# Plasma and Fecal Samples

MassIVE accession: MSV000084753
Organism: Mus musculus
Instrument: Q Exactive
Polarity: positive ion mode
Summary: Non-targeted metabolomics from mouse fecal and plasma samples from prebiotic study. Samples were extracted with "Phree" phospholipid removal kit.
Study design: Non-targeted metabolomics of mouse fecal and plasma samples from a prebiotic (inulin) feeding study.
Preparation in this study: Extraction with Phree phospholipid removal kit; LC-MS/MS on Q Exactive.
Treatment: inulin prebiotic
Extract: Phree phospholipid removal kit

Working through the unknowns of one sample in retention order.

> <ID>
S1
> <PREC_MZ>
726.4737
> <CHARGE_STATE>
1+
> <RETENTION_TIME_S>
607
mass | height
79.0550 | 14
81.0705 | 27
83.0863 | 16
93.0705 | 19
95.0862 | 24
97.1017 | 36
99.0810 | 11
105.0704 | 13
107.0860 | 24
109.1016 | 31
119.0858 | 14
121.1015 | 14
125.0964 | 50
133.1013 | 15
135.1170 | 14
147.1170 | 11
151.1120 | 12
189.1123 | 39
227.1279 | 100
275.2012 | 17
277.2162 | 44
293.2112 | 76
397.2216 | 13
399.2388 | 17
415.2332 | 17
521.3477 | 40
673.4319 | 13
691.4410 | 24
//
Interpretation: Small ions: 151.1120 C10H15O+, 147.1170 C11H15+, 135.1170 C10H15+, 133.1013 C10H13+, 125.0964 C8H13O+, 121.1015 C9H13+, 119.0858 C9H11+, 109.1016 C8H13+, 107.0860 C8H11+, 105.0704 C8H9+, 99.0810 C6H11O+, 97.1017 C7H13+, 95.0862 C7H11+, 93.0705 C7H9+, 83.0863 C6H11+, 81.0705 C6H9+, 79.0550 C6H7+. Formula: undetermined. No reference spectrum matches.

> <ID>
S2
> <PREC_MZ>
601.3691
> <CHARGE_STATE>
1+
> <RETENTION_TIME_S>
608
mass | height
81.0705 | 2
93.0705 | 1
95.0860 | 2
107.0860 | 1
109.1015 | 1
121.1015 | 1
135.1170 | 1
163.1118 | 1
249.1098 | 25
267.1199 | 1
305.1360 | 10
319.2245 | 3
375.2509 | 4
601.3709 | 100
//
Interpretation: Small ions: 135.1170 C10H15+, 95.0860 C7H11+, 81.0705 C6H9+. Tentative formulas, best first: C33H54NaO8+ 0.13. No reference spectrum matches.

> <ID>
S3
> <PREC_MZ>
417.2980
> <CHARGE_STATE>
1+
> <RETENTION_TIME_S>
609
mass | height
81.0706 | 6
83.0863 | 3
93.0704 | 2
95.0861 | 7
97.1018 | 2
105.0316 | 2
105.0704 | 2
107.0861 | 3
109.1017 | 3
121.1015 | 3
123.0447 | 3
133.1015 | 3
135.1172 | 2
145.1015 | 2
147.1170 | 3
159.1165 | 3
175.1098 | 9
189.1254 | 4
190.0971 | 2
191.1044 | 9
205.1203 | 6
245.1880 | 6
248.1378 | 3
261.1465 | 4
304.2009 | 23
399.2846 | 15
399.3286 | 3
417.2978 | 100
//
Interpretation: C24H42NaO4+; most likely C24H42O4 as [M+Na]+. No structure assigned. Estimated probability 0.76.
Assigned peaks: 81.0706 = C6H9+; 83.0863 = C6H11+; 93.0704 = C7H9+; 95.0861 = C7H11+; 97.1018 = C7H13+; 105.0316 = C5H6NaO+; 105.0704 = C8H9+; 107.0861 = C8H11+; 109.1017 = C8H13+; 121.1015 = C9H13+; 123.0447 = C7H7O2+; 133.1015 = C10H13+; 135.1172 = C10H15+; 145.1015 = C11H13+; 147.1170 = C11H15+; 159.1165 = C12H15+; 175.1098 = C10H16NaO+; 189.1254 = C11H18NaO+; 191.1044 = C10H16NaO2+; 205.1203 = C11H18NaO2+; 245.1880 = C15H26NaO+ loss of C9H16O3; 261.1465 = C14H22NaO3+ loss of C10H20O; 417.2978 = C24H42NaO4+ (precursor)

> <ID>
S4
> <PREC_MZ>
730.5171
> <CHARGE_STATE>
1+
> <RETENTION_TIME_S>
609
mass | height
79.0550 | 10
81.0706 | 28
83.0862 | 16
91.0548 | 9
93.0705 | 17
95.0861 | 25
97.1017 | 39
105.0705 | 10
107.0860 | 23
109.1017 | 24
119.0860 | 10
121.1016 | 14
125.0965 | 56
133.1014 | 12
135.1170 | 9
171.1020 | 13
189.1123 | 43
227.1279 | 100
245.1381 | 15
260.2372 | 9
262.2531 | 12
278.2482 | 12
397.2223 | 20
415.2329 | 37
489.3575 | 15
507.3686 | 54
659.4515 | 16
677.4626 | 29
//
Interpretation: Small ions: 171.1020 C9H15O3+, 135.1170 C10H15+, 133.1014 C10H13+, 125.0965 C8H13O+, 121.1016 C9H13+, 119.0860 C9H11+, 109.1017 C8H13+, 107.0860 C8H11+, 105.0705 C8H9+, 97.1017 C7H13+, 95.0861 C7H11+, 93.0705 C7H9+, 91.0548 C7H7+, 83.0862 C6H11+, 81.0706 C6H9+, 79.0550 C6H7+. Formula: undetermined. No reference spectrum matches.

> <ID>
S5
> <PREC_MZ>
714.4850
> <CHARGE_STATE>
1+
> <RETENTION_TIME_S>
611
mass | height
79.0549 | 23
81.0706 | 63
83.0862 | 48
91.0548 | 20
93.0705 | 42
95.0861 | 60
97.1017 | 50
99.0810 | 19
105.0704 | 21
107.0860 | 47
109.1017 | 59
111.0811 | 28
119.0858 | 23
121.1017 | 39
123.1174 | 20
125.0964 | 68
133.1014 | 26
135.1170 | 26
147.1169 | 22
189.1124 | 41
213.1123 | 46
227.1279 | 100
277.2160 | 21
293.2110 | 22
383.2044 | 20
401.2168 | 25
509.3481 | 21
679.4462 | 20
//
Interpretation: Small ions: 147.1169 C11H15+, 135.1170 C10H15+, 133.1014 C10H13+, 125.0964 C8H13O+, 123.1174 C9H15+, 121.1017 C9H13+, 119.0858 C9H11+, 111.0811 C7H11O+, 109.1017 C8H13+, 107.0860 C8H11+, 105.0704 C8H9+, 99.0810 C6H11O+, 97.1017 C7H13+, 95.0861 C7H11+, 93.0705 C7H9+, 91.0548 C7H7+, 83.0862 C6H11+, 81.0706 C6H9+, 79.0549 C6H7+. Commonly read as 91.0548 (benzyl or tropylium), though other structures fit. Tentative formulas, best first: C44H64N3O5+ 0.14. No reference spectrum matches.

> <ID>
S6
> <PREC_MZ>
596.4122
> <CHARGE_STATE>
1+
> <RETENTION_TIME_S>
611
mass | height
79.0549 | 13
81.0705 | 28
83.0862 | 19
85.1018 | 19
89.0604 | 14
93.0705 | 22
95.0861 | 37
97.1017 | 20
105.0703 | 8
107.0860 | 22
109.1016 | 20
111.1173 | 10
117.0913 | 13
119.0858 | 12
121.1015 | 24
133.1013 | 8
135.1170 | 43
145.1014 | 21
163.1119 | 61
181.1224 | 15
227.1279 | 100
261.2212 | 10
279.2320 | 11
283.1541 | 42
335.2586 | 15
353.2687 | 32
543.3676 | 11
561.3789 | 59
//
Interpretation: Small ions: 163.1119 C11H15O+, 145.1014 C11H13+, 135.1170 C10H15+, 133.1013 C10H13+, 121.1015 C9H13+, 119.0858 C9H11+, 117.0913 C6H13O2+, 111.1173 C8H15+, 109.1016 C8H13+, 107.0860 C8H11+, 105.0703 C8H9+, 97.1017 C7H13+, 95.0861 C7H11+, 93.0705 C7H9+, 89.0604 C4H9O2+, 85.1018 C6H13+, 83.0862 C6H11+, 81.0705 C6H9+, 79.0549 C6H7+. Formula: undetermined. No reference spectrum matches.

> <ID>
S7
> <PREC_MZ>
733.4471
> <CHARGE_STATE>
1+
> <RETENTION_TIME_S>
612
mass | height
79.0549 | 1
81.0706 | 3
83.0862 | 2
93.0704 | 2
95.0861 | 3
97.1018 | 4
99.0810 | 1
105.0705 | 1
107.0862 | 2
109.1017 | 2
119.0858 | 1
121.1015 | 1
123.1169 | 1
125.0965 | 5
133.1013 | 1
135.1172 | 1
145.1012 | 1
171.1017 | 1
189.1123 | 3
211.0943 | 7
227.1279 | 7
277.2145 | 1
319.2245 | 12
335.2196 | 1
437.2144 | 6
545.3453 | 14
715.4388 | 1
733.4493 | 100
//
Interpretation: Ion formula probably C39H66NaO11+.
Assigned peaks: 79.0549 = C6H7+; 81.0706 = C6H9+; 83.0862 = C6H11+; 93.0704 = C7H9+; 95.0861 = C7H11+; 97.1018 = C7H13+; 99.0810 = C6H11O+; 105.0705 = C8H9+; 107.0862 = C8H11+; 109.1017 = C8H13+; 119.0858 = C9H11+; 121.1015 = C9H13+; 123.1169 = C9H15+; 125.0965 = C8H13O+; 133.1013 = C10H13+; 135.1172 = C10H15+; 145.1012 = C11H13+; 171.1017 = C9H15O3+; 189.1123 = C9H17O4+; 211.0943 = C9H16NaO4+; 227.1279 = C12H19O4+; 277.2145 = C16H30NaO2+; 319.2245 = C18H32NaO3+; 335.2196 = C18H32NaO4+; 437.2144 = C21H34NaO8+; 545.3453 = C30H50NaO7+ loss of C9H16O4; 715.4388 = C39H64NaO10+ loss of H2O; 733.4493 = C39H66NaO11+ (precursor)

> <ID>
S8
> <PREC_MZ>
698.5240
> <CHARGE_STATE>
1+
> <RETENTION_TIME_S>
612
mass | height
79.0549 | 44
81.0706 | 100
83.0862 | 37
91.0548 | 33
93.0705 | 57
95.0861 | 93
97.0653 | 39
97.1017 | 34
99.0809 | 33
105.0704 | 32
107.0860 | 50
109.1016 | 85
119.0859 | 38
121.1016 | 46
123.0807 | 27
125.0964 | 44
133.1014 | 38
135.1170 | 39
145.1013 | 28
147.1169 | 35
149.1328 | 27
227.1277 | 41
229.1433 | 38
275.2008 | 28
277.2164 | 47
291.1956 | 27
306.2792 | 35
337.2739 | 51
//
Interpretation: Small ions: 149.1328 C11H17+, 147.1169 C11H15+, 145.1013 C11H13+, 135.1170 C10H15+, 133.1014 C10H13+, 125.0964 C8H13O+, 123.0807 C8H11O+, 121.1016 C9H13+, 119.0859 C9H11+, 109.1016 C8H13+, 107.0860 C8H11+, 105.0704 C8H9+, 99.0809 C6H11O+, 97.1017 C7H13+, 97.0653 C6H9O+, 95.0861 C7H11+, 93.0705 C7H9+, 91.0548 C7H7+, 83.0862 C6H11+, 81.0706 C6H9+, 79.0549 C6H7+. Commonly read as 91.0548 (benzyl or tropylium), though other structures fit. Formula: undetermined. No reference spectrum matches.

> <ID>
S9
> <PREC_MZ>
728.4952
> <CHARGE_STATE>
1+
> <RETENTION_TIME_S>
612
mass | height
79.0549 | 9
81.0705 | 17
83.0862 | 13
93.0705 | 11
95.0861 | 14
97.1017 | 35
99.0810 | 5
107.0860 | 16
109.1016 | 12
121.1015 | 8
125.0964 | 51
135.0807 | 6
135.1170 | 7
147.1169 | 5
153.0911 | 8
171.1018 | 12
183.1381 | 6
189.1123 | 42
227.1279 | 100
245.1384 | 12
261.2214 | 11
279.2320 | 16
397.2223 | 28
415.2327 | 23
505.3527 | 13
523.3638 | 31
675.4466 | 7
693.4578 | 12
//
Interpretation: Ion formula probably C39H70NO11+.
Assigned peaks: 79.0549 = C6H7+; 81.0705 = C6H9+; 83.0862 = C6H11+; 93.0705 = C7H9+; 95.0861 = C7H11+; 97.1017 = C7H13+; 99.0810 = C6H11O+; 107.0860 = C8H11+; 109.1016 = C8H13+; 121.1015 = C9H13+; 125.0964 = C8H13O+; 135.0807 = C9H11O+; 135.1170 = C10H15+; 147.1169 = C11H15+; 153.0911 = C9H13O2+; 171.1018 = C9H15O3+; 183.1381 = C11H19O2+; 189.1123 = C9H17O4+; 227.1279 = C12H19O4+; 245.1384 = C12H21O5+; 261.2214 = C18H29O+; 279.2320 = C18H31O2+; 397.2223 = C21H33O7+; 415.2327 = C21H35O8+; 505.3527 = C30H49O6+; 523.3638 = C30H51O7+; 675.4466 = C39H63O9+ loss of 2 H2O + NH3; 693.4578 = C39H65O10+ loss of H2O + NH3

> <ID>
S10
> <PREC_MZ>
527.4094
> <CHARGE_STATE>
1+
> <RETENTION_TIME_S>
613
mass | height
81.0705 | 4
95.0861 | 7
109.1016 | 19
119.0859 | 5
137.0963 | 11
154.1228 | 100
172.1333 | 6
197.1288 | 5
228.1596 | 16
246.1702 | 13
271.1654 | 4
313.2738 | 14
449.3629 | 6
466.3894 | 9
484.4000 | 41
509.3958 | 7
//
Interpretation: Ion formula probably C34H55O4+. Some main peaks are unassigned, so the spectrum may be mixed.

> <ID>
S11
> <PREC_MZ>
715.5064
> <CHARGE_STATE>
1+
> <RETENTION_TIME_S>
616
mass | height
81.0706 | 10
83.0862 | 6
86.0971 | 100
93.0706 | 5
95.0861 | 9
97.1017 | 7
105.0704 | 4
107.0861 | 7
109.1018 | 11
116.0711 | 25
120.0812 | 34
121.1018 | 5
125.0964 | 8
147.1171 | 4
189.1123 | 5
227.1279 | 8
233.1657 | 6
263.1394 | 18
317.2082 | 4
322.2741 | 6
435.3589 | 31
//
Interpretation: Small ions: 125.0964 C8H13O+, 121.1018 C9H13+, 120.0812 C8H10N+, 116.0711 C5H10NO2+, 109.1018 C8H13+, 107.0861 C8H11+, 97.1017 C7H13+, 95.0861 C7H11+, 93.0706 C7H9+, 86.0971 C5H12N+, 83.0862 C6H11+, 81.0706 C6H9+. Commonly read as 120.0812 (phenylalanine immonium), 86.0971 (leucine or isoleucine immonium), though other structures fit. Formula: undetermined. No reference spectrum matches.

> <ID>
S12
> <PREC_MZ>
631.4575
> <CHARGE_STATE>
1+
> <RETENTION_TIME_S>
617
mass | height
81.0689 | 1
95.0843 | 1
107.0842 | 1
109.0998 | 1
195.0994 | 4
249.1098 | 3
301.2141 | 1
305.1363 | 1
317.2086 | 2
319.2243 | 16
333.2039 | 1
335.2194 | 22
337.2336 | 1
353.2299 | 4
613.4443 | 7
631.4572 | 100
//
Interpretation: C36H64NaO7+; most likely C36H64O7 as [M+Na]+. No structure assigned. Estimated probability 0.81.
Assigned peaks: 195.0994 = C9H16NaO3+; 249.1098 = C12H18NaO4+; 301.2141 = C18H30NaO2+; 305.1363 = C15H22NaO5+; 317.2086 = C18H30NaO3+; 319.2243 = C18H32NaO3+; 333.2039 = C18H30NaO4+; 335.2194 = C18H32NaO4+; 353.2299 = C18H34NaO5+; 613.4443 = C36H62NaO6+ loss of H2O; 631.4572 = C36H64NaO7+ (precursor)

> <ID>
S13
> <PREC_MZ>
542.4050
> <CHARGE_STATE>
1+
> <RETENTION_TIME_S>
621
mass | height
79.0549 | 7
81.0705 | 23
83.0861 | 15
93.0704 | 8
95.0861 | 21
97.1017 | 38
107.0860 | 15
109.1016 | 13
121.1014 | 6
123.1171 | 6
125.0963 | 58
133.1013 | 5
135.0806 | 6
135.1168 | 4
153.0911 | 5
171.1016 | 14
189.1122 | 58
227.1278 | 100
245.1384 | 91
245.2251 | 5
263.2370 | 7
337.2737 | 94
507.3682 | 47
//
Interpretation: Ion formula probably C30H56NO7+.
Assigned peaks: 79.0549 = C6H7+; 81.0705 = C6H9+; 83.0861 = C6H11+; 93.0704 = C7H9+; 95.0861 = C7H11+; 97.1017 = C7H13+; 107.0860 = C8H11+; 109.1016 = C8H13+; 121.1014 = C9H13+; 123.1171 = C9H15+; 125.0963 = C8H13O+; 133.1013 = C10H13+; 135.0806 = C9H11O+; 135.1168 = C10H15+; 153.0911 = C9H13O2+; 171.1016 = C9H15O3+; 189.1122 = C9H17O4+; 227.1278 = C12H19O4+; 245.1384 = C12H21O5+; 263.2370 = C18H31O+; 337.2737 = C21H37O3+; 507.3682 = C30H51O6+ loss of H2O + NH3

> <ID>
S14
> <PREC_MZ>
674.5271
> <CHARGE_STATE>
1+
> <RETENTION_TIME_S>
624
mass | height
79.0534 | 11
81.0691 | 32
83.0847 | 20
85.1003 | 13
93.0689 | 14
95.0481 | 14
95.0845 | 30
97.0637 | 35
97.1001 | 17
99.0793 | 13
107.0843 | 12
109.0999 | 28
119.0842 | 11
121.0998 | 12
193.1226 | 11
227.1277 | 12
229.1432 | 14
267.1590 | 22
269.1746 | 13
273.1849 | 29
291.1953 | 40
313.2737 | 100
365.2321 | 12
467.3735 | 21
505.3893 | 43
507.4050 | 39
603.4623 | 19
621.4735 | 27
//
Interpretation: Formula: undetermined. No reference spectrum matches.

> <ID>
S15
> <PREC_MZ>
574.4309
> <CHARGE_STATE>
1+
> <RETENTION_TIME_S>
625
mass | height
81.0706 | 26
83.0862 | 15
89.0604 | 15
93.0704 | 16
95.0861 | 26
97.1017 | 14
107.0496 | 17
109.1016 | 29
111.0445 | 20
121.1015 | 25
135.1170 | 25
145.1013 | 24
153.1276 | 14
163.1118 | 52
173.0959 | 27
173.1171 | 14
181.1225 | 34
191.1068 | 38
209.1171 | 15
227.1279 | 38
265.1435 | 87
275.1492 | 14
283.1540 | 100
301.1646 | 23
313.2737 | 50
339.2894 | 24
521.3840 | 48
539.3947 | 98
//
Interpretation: Ion formula probably C31H60NO8+.
Assigned peaks: 81.0706 = C6H9+; 83.0862 = C6H11+; 93.0704 = C7H9+; 95.0861 = C7H11+; 97.1017 = C7H13+; 107.0496 = C7H7O+; 109.1016 = C8H13+; 111.0445 = C6H7O2+; 121.1015 = C9H13+; 135.1170 = C10H15+; 145.1013 = C11H13+; 153.1276 = C10H17O+; 163.1118 = C11H15O+; 173.0959 = C12H13O+; 173.1171 = C9H17O3+; 181.1225 = C11H17O2+; 191.1068 = C12H15O2+; 209.1171 = C12H17O3+; 227.1279 = C12H19O4+; 265.1435 = C15H21O4+; 275.1492 = C13H23O6+; 283.1540 = C15H23O5+; 301.1646 = C15H25O6+; 313.2737 = C19H37O3+; 339.2894 = C21H39O3+; 521.3840 = C31H53O6+ loss of 2 H2O + NH3; 539.3947 = C31H55O7+ loss of H2O + NH3
